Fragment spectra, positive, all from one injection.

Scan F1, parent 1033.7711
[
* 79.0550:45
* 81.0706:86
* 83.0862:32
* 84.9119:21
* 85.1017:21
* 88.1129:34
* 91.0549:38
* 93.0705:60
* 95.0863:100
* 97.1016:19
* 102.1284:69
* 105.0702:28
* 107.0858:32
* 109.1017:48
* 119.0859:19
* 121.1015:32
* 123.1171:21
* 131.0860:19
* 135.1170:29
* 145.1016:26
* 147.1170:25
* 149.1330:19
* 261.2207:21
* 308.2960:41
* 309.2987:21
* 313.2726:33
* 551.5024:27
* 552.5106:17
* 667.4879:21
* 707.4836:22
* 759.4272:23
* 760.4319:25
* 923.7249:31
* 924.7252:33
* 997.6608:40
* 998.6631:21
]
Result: Small ions: 149.1330 C11H17+, 145.1016 C11H13+, 131.0860 C10H11+, 123.1171 C9H15+, 121.1015 C9H13+, 119.0859 C9H11+, 109.1017 C8H13+, 107.0858 C8H11+, 105.0702 C8H9+, 102.1284 C6H16N+, 97.1016 C7H13+, 95.0863 C7H11+, 93.0705 C7H9+, 91.0549 C7H7+, 88.1129 C5H14N+, 85.1017 C6H13+, 83.0862 C6H11+, 81.0706 C6H9+, 79.0550 C6H7+. Commonly read as 91.0549 (benzyl or tropylium), though other structures fit. RT = 14.6 min

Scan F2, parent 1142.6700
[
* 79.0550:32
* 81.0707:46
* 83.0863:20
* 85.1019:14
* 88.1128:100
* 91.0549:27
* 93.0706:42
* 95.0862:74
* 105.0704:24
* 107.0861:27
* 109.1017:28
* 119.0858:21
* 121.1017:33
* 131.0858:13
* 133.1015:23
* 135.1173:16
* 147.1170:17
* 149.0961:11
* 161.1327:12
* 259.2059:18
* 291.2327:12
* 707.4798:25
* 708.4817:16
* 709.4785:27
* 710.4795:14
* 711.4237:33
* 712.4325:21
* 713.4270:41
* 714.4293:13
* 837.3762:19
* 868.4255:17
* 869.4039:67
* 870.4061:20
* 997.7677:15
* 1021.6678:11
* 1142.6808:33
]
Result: Small ions: 135.1173 C10H15+, 133.1015 C10H13+, 131.0858 C10H11+, 121.1017 C9H13+, 119.0858 C9H11+, 109.1017 C8H13+, 107.0861 C8H11+, 105.0704 C8H9+, 95.0862 C7H11+, 93.0706 C7H9+, 91.0549 C7H7+, 88.1128 C5H14N+, 85.1019 C6H13+, 83.0863 C6H11+, 81.0707 C6H9+, 79.0550 C6H7+. Commonly read as 91.0549 (benzyl or tropylium), though other structures fit. RT = 14.6 min

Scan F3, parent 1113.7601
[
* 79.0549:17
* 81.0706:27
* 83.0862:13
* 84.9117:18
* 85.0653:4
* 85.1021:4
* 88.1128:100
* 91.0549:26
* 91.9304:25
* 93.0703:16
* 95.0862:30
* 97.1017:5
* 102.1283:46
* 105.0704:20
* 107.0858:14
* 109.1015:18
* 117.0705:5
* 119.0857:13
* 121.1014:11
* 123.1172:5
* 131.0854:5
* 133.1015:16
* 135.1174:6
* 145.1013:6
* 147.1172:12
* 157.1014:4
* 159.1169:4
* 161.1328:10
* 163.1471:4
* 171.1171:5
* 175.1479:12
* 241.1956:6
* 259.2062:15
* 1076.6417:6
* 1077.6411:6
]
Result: Small ions: 147.1172 C11H15+, 135.1174 C10H15+, 133.1015 C10H13+, 121.1014 C9H13+, 109.1015 C8H13+, 107.0858 C8H11+, 105.0704 C8H9+, 102.1283 C6H16N+, 95.0862 C7H11+, 93.0703 C7H9+, 91.0549 C7H7+, 88.1128 C5H14N+, 83.0862 C6H11+, 81.0706 C6H9+, 79.0549 C6H7+. Commonly read as 91.0549 (benzyl or tropylium), though other structures fit. RT = 14.6 min

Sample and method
Organism or sample type: Homo sapiens
Mass spectrometer: Q-Exactive
Preparation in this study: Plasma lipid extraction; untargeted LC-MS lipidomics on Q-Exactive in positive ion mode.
Material: plasma
Method: positive mode LC-MS, Q-Exactive
Clinical group: early-stage lung cancer
Study: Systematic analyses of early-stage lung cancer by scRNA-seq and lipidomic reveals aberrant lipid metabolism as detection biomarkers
